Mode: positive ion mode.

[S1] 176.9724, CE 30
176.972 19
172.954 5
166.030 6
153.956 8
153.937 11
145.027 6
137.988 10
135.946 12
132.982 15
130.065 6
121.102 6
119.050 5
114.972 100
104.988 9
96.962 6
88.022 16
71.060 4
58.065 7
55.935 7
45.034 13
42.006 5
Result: Reads as inorganic or metal-containing ion. Confidence 0.80. Elutes at 2.6 min.

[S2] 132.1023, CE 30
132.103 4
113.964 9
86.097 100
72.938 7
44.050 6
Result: [M+H]+ of C6H13NO2; a weak lead is Isoleucine, CCC(C)C(N)C(=O)O or something close to it. Likely class: Carboxylic acids and derivatives. Confidence 0.60. The spectrum may be mixed. Elutes at 2.6 min.
Peaks:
- 44.050 C2H6N+ (C4H8O2 lost)
- 86.097 C5H12N+ (CH2O2 lost)
- 132.103 precursor
Candidates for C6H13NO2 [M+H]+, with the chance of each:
- Isoleucine, CCC(C)C(N)C(=O)O 60%
- Leucine, CC(C)CC(N)C(=O)O 6%
- other 34%

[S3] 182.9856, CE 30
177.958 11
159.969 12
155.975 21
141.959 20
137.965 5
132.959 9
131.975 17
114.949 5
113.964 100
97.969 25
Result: Reads as inorganic or metal-containing ion. Confidence 0.80. Elutes at 2.6 min.

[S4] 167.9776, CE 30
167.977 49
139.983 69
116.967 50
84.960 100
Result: Reads as inorganic or metal-containing ion. This scan alone may not settle the call. Confidence 0.78. Elutes at 2.6 min.

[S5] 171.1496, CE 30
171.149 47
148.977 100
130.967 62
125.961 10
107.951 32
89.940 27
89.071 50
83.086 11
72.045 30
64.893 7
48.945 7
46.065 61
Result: Ion formula probably C9H19N2O+. Much of the strong signal is not assigned to this ion. Elutes at 2.6 min.

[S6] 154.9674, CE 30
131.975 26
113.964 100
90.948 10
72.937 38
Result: Reads as inorganic or metal-containing ion. Confidence 0.80. The spectrum may be mixed. Elutes at 2.6 min.

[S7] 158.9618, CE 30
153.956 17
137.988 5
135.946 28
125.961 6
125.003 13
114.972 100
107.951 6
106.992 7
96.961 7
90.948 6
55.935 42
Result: Reads as inorganic or metal-containing ion. Confidence 0.80. Elutes at 2.6 min.

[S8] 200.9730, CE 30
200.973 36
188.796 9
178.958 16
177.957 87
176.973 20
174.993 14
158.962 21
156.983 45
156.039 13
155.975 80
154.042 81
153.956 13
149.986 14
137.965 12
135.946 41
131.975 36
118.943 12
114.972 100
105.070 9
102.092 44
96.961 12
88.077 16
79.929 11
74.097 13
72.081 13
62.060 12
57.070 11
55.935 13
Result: Reads as inorganic or metal-containing ion. Confidence 0.80. Elutes at 2.6 min.

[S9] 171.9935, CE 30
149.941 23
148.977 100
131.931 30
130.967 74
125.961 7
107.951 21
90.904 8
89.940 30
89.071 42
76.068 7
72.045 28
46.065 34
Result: Reads as inorganic or metal-containing ion. Confidence 0.80. Elutes at 2.6 min.

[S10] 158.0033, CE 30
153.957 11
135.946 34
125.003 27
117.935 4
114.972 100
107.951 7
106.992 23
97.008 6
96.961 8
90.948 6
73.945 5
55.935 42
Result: Reads as inorganic or metal-containing ion. Confidence 0.80. Elutes at 2.6 min.

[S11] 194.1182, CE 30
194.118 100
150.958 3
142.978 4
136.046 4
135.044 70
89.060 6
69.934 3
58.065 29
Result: Ion formula probably C11H16NO2+. Confidence 0.66. Elutes at 2.6 min.
Peaks:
- 58.065 C3H8N+ (C8H8O2 lost)
- 135.044 C8H7O2+ (C3H9N lost)
- 194.118 precursor
Candidates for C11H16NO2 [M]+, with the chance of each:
- (3-carboxyphenyl)methyl-trimethylazanium, C[N+](C)(C)Cc1cccc(C(=O)O)c1 47%
- (4-carboxyphenyl)methyl-trimethylazanium, C[N+](C)(C)Cc1ccc(C(=O)O)cc1 5%
- other 48%

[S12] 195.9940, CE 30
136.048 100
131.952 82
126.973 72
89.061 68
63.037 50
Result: Reads as inorganic or metal-containing ion. This scan alone may not settle the call. Confidence 0.78. Elutes at 2.6 min.

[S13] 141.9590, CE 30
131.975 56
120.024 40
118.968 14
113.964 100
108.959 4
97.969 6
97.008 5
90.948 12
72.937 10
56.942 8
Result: Reads as inorganic or metal-containing ion. Confidence 0.80. Elutes at 2.6 min.

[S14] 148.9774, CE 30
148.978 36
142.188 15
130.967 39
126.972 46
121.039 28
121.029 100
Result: Likely iron adduct ion: FeC3H6N2Na+. This scan alone may not settle the call. Confidence 0.94. The spectrum may be mixed. Elutes at 2.6 min.

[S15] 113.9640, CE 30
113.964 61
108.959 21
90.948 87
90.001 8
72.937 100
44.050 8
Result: Likely iron adduct ion: FeC2H4NO+. Confidence 0.97. Elutes at 2.6 min.

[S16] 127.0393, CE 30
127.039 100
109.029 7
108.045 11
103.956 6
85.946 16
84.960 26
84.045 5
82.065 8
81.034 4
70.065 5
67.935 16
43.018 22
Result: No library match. No confident formula. Mass differences fit H2O to 109.029, CH2O2 to 81.034. By mass alone: 109.029 C6H5O2+, 81.034 C5H5O+, 43.018 C2H3O+. Elutes at 2.6 min.

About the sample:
MS platform: Thermo Orbitrap Exploris 120
Study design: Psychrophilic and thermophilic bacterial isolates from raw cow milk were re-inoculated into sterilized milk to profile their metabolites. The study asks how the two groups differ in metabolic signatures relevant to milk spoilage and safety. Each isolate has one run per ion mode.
Material: sterilized milk culture
Treatment: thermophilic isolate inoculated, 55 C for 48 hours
Method: positive ion mode
Strain: isolate FR1
Group: thermophile
Data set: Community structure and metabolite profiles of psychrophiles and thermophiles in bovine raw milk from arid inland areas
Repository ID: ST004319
